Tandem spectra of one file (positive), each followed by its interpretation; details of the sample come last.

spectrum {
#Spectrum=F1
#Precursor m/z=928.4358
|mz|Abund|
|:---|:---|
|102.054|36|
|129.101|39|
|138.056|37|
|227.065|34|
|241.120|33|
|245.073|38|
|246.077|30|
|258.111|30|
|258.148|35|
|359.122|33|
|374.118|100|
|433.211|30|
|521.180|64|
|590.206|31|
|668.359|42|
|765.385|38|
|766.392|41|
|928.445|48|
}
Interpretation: Small ions: 102.054 C4H8NO2+. No confident formula. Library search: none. tR 4.6 min.

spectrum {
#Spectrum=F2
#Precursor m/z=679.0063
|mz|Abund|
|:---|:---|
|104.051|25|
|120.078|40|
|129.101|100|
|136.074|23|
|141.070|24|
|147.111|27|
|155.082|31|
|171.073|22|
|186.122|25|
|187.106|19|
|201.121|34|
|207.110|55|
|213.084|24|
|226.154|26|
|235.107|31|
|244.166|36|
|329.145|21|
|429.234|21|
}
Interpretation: Small ions: 147.111 C6H15N2O2+, 141.070 C11H9+. No confident formula. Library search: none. tR 4.7 min.

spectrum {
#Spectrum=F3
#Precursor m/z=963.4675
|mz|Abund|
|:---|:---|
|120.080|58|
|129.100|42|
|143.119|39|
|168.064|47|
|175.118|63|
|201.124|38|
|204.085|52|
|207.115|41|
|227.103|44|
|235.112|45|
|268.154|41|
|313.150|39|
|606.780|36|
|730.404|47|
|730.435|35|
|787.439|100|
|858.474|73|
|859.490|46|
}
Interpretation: Precursor loses C6H8O6 to 787.439. No confident formula. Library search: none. tR 4.7 min.

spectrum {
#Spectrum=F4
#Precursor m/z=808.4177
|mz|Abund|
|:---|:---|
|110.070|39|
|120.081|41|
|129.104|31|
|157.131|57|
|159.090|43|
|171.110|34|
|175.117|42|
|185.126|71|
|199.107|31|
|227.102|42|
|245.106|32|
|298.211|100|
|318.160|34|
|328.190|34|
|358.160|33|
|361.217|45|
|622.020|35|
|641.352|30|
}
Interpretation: No confident formula. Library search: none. tR 4.7 min.

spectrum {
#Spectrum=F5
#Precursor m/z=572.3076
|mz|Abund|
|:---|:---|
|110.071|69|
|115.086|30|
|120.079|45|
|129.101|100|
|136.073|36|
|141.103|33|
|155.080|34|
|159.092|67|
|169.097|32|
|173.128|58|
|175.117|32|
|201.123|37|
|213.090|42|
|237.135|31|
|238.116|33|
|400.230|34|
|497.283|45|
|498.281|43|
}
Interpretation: Small ions: 115.086 C5H11N2O+. No confident formula. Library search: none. tR 4.8 min.

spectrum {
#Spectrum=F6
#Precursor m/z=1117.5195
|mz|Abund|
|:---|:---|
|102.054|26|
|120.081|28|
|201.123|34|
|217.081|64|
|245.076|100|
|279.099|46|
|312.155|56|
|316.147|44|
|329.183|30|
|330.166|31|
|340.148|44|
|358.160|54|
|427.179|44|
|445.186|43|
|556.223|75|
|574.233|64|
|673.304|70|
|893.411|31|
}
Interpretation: Small ions: 102.054 C4H8NO2+. No confident formula. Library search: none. tR 4.8 min.

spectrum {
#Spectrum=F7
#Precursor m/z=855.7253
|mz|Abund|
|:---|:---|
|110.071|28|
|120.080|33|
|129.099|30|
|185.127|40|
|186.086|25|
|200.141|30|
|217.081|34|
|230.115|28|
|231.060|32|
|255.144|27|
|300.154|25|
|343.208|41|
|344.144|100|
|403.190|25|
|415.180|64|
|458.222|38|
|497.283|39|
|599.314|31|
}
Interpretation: No confident formula. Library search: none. tR 4.8 min.

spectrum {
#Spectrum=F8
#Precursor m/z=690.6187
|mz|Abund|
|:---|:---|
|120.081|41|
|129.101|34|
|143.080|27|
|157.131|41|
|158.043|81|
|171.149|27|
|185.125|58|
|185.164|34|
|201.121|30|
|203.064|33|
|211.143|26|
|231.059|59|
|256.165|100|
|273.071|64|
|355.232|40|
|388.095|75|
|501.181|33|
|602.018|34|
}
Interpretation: Small ions: 171.149 C9H19N2O+, 143.080 C6H11N2O2+. No confident formula. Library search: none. tR 4.8 min.

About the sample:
Species: Homo sapiens
MS platform: maXis
Preparation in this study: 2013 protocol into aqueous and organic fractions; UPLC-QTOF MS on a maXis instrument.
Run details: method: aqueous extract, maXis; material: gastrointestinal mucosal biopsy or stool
Project: Human dataset
Repository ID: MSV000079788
